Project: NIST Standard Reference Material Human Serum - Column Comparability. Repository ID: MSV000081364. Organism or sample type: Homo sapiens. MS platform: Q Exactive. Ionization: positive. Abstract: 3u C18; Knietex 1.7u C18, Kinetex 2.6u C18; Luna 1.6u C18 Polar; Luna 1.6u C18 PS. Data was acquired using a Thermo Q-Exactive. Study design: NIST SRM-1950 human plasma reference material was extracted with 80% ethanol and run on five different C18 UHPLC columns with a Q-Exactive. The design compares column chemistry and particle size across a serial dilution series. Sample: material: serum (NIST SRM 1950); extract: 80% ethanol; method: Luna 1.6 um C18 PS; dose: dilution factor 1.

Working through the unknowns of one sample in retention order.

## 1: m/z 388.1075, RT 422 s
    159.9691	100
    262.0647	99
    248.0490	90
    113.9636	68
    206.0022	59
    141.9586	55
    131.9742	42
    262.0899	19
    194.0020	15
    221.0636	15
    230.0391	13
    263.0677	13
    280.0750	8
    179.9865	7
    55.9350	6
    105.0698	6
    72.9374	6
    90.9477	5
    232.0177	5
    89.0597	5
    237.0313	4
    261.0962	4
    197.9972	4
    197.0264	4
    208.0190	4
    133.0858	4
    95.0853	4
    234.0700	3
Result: Fragments with one fitting formula: 105.0698 C8H9+. Formula: undetermined. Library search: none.

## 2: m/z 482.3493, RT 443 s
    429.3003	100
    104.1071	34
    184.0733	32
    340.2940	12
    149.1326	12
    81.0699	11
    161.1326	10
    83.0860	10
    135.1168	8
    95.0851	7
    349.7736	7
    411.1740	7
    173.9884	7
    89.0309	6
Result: Fragments with one fitting formula: 161.1326 C12H17+, 149.1326 C11H17+, 135.1168 C10H15+, 104.1071 C5H14NO+, 95.0851 C7H11+, 83.0860 C6H11+, 81.0699 C6H9+. Formula: undetermined. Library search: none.

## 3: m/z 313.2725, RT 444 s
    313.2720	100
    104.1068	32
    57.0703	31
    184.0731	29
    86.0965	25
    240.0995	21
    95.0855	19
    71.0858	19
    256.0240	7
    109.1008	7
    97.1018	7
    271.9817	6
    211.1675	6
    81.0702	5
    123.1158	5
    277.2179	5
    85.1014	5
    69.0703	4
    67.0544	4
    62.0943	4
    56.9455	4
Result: Fragments with one fitting formula: 109.1008 C8H13+, 104.1068 C5H14NO+, 97.1018 C7H13+, 95.0855 C7H11+, 86.0965 C5H12N+, 85.1014 C6H13+, 81.0702 C6H9+, 71.0858 C5H11+, 69.0703 C5H9+, 67.0544 C5H7+, 57.0703 C4H9+. Formula: undetermined. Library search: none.

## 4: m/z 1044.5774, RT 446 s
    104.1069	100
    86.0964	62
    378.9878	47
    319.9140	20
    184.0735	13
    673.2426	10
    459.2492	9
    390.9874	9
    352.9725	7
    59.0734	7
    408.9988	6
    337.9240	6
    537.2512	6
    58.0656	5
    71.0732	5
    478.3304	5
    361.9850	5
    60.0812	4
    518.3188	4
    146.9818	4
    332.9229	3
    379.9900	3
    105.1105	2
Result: Fragments with one fitting formula: 104.1069 C5H14NO+, 86.0964 C5H12N+, 58.0656 C3H8N+. Formula: undetermined. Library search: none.

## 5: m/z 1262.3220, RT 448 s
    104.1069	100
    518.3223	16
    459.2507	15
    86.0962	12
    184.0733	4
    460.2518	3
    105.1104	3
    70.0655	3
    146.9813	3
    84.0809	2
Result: Fragments with one fitting formula: 104.1069 C5H14NO+, 86.0962 C5H12N+. Formula: undetermined. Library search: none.

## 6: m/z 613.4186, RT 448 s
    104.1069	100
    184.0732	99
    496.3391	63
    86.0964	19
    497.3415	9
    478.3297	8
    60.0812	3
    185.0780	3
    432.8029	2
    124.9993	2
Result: Fragments with one fitting formula: 104.1069 C5H14NO+, 86.0964 C5H12N+. Formula: undetermined. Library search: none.

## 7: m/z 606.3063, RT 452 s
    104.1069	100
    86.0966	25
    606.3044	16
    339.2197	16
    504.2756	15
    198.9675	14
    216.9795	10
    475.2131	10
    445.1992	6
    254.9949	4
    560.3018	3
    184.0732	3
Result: Fragments with one fitting formula: 104.1069 C5H14NO+, 86.0966 C5H12N+. Formula: undetermined. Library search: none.

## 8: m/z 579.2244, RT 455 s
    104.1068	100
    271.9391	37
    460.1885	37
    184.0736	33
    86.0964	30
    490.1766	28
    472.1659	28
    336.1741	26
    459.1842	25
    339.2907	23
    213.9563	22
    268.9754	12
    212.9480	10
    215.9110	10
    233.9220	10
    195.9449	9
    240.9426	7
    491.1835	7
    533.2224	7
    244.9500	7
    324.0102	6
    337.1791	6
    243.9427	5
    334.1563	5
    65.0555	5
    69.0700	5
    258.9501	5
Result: Fragments with one fitting formula: 104.1068 C5H14NO+, 86.0964 C5H12N+, 69.0700 C5H9+. Formula: undetermined. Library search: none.

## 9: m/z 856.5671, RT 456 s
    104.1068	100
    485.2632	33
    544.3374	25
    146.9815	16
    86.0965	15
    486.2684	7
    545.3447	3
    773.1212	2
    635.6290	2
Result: Fragments with one fitting formula: 104.1068 C5H14NO+, 86.0965 C5H12N+. Formula: undetermined. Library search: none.

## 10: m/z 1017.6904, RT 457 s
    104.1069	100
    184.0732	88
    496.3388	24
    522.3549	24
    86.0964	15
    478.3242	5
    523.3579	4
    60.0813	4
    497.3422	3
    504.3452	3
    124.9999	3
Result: Fragments with one fitting formula: 104.1069 C5H14NO+, 86.0964 C5H12N+. Formula: undetermined. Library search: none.

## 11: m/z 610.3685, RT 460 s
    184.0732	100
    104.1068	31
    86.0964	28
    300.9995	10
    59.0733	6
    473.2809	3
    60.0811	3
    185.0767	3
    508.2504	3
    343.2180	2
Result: Tentatively the lipid PC 21:1;O2 (C29H56NO10P, [M+H]+).
Annotated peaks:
86.0964 = C5H12N+
104.1068 = C5H14NO+
184.0732 = C5H15NO4P+

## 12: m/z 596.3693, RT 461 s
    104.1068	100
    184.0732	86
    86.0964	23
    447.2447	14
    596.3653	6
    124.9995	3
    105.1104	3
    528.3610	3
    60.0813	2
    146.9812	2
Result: Tentatively the lipid LPC 24:6 (C32H54NO7P, [M+H]+).
Annotated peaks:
86.0964 = C5H12N+
104.1068 = C5H14NO+
184.0732 = C5H15NO4P+
596.3653 = precursor

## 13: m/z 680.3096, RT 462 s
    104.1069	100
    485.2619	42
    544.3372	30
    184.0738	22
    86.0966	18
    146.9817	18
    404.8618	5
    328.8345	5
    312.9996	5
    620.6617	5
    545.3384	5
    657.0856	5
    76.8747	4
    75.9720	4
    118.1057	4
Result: Fragments with one fitting formula: 104.1069 C5H14NO+, 86.0966 C5H12N+. Formula: undetermined. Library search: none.

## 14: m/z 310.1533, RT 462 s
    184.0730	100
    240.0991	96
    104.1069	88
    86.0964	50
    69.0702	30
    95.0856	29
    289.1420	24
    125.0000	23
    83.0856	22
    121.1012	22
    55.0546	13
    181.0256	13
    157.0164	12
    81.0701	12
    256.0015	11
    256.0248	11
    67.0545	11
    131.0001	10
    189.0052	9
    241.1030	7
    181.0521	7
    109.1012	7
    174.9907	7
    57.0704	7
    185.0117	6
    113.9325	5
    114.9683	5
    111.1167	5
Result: Fragments with one fitting formula: 121.1012 C9H13+, 111.1167 C8H15+, 109.1012 C8H13+, 104.1069 C5H14NO+, 95.0856 C7H11+, 86.0964 C5H12N+, 83.0856 C6H11+, 81.0701 C6H9+, 69.0702 C5H9+, 67.0545 C5H7+, 57.0704 C4H9+, 55.0546 C4H7+. Formula: undetermined. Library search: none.

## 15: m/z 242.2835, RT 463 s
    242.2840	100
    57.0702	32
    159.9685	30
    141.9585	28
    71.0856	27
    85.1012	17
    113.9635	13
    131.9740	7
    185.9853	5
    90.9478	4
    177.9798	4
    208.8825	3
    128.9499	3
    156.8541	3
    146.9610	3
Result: Composition C16H36N+; not identified further. This scan alone may not settle the call.

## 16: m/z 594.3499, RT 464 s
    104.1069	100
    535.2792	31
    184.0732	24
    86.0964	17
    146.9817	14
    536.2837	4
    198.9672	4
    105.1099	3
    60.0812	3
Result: Tentatively the lipid LPC 22:4 (C30H54NO7P, [M+Na]+).
Annotated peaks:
86.0964 = C5H12N+
104.1069 = C5H14NO+
146.9817 = C2H5NaO4P+
535.2792 = C27H45NaO7P+ (C3H9N lost)

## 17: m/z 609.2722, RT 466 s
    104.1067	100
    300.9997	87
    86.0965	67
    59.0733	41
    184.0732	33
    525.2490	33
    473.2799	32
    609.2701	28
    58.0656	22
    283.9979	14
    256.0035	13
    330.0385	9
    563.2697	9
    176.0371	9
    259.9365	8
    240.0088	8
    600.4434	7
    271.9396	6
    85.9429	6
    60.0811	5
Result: Fragments with one fitting formula: 104.1067 C5H14NO+, 86.0965 C5H12N+, 60.0811 C3H10N+, 58.0656 C3H8N+. Formula: undetermined. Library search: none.

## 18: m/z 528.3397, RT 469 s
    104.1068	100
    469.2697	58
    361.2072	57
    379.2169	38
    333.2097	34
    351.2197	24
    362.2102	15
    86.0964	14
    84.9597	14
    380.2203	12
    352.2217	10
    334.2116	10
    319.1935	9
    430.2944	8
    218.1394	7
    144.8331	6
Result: Composition C26H52NNaO6P+; not identified further. This ion alone may not settle the call.

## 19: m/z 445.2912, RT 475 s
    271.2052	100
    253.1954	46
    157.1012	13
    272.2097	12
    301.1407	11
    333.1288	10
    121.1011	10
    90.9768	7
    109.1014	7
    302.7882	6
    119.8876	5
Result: Fragments with one fitting formula: 157.1012 C12H13+, 121.1011 C9H13+, 109.1014 C8H13+. Formula: undetermined. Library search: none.
